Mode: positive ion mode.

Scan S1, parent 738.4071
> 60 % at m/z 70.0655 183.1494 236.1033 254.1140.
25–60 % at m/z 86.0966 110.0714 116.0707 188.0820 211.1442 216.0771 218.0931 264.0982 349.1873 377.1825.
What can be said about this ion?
By mass alone: 116.0707 C5H10NO2+, 110.0714 C5H8N3+, 86.0966 C5H12N+, 70.0655 C4H8N+. No formula scored well. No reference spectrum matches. Elutes at 251 s.

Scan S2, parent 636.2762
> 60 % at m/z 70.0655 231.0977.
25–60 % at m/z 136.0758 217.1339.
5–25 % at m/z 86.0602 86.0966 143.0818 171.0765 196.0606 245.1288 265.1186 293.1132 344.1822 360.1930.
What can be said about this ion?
Best ion formula, uncertain: C30H42N3O12+. This ion alone may not settle the call. Confidence 0.65. Elutes at 254 s.
Fragment ions: m/z 70.0655 C4H8N+; m/z 86.0602 C4H8NO+; m/z 86.0966 C5H12N+; m/z 136.0758 C8H10NO+; m/z 143.0818 C6H11N2O2+; m/z 171.0765 C7H11N2O3+; m/z 196.0606 C9H10NO4+; m/z 217.1339 C13H17N2O+; m/z 231.0977 C9H15N2O5+; m/z 245.1288 C14H17N2O2+; m/z 265.1186 C13H17N2O4+; m/z 293.1132 C14H17N2O5+; m/z 344.1822 C15H26N3O6+; m/z 360.1930 C19H26N3O4+

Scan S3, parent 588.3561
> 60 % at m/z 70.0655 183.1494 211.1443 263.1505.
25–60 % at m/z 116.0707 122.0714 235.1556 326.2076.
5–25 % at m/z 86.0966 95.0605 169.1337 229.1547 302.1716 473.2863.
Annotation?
By mass alone: 169.1337 C9H17N2O+, 122.0714 C6H8N3+, 116.0707 C5H10NO2+, 95.0605 C5H7N2+, 86.0966 C5H12N+, 70.0655 C4H8N+. No formula scored well. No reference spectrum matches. Elutes at 255 s.

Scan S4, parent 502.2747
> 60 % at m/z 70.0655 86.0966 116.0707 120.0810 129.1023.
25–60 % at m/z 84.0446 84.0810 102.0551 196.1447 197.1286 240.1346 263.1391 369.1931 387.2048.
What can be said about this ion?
By mass alone: 129.1023 C6H13N2O+, 120.0810 C8H10N+, 116.0707 C5H10NO2+, 102.0551 C4H8NO2+, 86.0966 C5H12N+, 84.0810 C5H10N+, 84.0446 C4H6NO+, 70.0655 C4H8N+. No formula scored well. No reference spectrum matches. Elutes at 257 s.

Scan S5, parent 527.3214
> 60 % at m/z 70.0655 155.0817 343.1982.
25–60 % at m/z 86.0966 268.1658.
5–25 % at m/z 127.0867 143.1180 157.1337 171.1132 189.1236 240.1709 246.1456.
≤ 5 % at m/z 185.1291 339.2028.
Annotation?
C24H43N6O7+; most likely C24H42N6O7 as [M+H]+. No structure assigned. Likely class: Polypeptides. Confidence 0.84. Elutes at 258 s.
Fragment ions: m/z 70.0655 C4H8N+; m/z 86.0966 C5H12N+; m/z 127.0867 C6H11N2O+; m/z 143.1180 C7H15N2O+; m/z 155.0817 C7H11N2O2+; m/z 157.1337 C8H17N2O+; m/z 171.1132 C8H15N2O2+; m/z 189.1236 C8H17N2O3+; m/z 240.1709 C12H22N3O2+; m/z 246.1456 C10H20N3O4+; m/z 268.1658 C13H22N3O3+; m/z 343.1982 C15H27N4O5+ loss of C9H16N2O2

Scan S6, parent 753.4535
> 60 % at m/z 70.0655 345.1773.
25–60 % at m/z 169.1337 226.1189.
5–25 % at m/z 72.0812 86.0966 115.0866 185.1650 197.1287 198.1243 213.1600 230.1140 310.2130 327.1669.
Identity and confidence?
By mass alone: 169.1337 C9H17N2O+, 115.0866 C5H11N2O+, 86.0966 C5H12N+, 72.0812 C4H10N+, 70.0655 C4H8N+. No formula scored well. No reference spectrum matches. Elutes at 259 s.

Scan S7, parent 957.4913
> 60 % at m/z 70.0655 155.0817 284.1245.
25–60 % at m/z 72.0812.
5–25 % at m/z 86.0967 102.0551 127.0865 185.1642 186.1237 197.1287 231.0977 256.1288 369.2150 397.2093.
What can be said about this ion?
Best ion formula, uncertain: C41H69N10O16+. Confidence 0.69. Elutes at 259 s.
Fragment ions: m/z 70.0655 C4H8N+; m/z 72.0812 C4H10N+; m/z 86.0967 C5H12N+; m/z 102.0551 C4H8NO2+; m/z 127.0865 C6H11N2O+; m/z 155.0817 C7H11N2O2+; m/z 185.1642 C10H21N2O+; m/z 186.1237 C8H16N3O2+; m/z 197.1287 C10H17N2O2+; m/z 231.0977 C9H15N2O5+; m/z 256.1288 C11H18N3O4+; m/z 284.1245 C12H18N3O5+; m/z 369.2150 C18H25N8O+

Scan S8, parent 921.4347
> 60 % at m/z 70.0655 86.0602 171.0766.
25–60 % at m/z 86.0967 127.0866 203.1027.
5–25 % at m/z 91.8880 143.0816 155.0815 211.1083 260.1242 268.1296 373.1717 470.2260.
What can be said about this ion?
By mass alone: 171.0766 C7H11N2O3+, 155.0815 C7H11N2O2+, 143.0816 C6H11N2O2+, 127.0866 C6H11N2O+, 86.0967 C5H12N+, 86.0602 C4H8NO+, 70.0655 C4H8N+. No formula scored well. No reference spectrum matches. Elutes at 261 s.

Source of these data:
Organism: Bacteroides thetaiotaomicron
Acquired on: Q Exactive
Preparation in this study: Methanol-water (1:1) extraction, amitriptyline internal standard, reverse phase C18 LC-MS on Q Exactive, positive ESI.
This injection: method: C18 reverse phase, positive ESI, Q Exactive; extract: methanol-water (1:1); setting: anaerobic; material: culture supernatant; treatment: phloretin; strain: VPI-5482; time: 6 h; medium: diluted BHI; dose: 10 uL
Title: Bacteroides thetaiotaomicron
Keywords: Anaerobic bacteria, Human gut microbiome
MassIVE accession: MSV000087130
